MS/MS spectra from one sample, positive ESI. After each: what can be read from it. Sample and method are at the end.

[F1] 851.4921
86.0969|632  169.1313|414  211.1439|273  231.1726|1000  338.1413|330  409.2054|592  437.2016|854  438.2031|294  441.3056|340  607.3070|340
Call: Small ions: 86.0969 C5H12N+. Observed at 225 s.

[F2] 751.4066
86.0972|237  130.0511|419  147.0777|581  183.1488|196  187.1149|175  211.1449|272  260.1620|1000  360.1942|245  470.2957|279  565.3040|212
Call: Small ions: 130.0511 C5H8NO3+, 86.0972 C5H12N+. Observed at 210 s.

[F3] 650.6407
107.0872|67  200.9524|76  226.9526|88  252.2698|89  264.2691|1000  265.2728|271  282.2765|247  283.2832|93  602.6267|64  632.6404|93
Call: Ion C42H84NO3+, likely [M+H]+ of C42H83NO3; structure open. Likely class: Sphingolipids. A better scan would help confirm this. Confidence 0.84. Observed at 406 s.
Fragment ions: 602.6267 C41H80NO+ (CH4O2 lost) | 264.2691 C18H34N+ | 252.2698 C17H34N+

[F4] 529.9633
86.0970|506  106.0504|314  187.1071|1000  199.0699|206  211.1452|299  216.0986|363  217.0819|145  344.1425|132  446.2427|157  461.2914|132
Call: Small ions: 106.0504 C3H8NO3+, 86.0970 C5H12N+. Observed at 200 s.

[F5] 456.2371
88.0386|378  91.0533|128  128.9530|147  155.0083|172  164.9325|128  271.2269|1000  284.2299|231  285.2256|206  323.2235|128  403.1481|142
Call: Tentatively the lipid LPS 13:0 (C19H38NO9P, [M+H]+). Observed at 308 s.

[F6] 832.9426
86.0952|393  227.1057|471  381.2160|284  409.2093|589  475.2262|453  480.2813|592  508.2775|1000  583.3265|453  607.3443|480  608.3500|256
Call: Unassigned. Observed at 240 s.

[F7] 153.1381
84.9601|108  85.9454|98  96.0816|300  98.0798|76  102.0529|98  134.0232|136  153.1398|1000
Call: Tentative composition C9H17N2+. Observed at 251 s.

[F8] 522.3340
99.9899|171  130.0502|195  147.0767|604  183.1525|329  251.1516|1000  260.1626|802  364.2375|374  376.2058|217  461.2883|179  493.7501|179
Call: Small ions: 147.0767 C5H11N2O3+, 130.0502 C5H8NO3+. Observed at 194 s.

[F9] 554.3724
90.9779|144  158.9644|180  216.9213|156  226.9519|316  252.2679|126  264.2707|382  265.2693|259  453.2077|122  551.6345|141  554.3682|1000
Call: Unassigned. Observed at 420 s.

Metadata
Organism: Prevotella denticola
Acquired on: maXis
Study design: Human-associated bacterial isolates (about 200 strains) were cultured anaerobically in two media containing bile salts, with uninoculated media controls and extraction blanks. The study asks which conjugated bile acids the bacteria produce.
Extract: methanol
Medium: fecal culture medium with bile salts
Time: 72 h anaerobic incubation
Strain: Prevotella denticola F0289, Oral Taxon 291
Material: bacterial culture
Method: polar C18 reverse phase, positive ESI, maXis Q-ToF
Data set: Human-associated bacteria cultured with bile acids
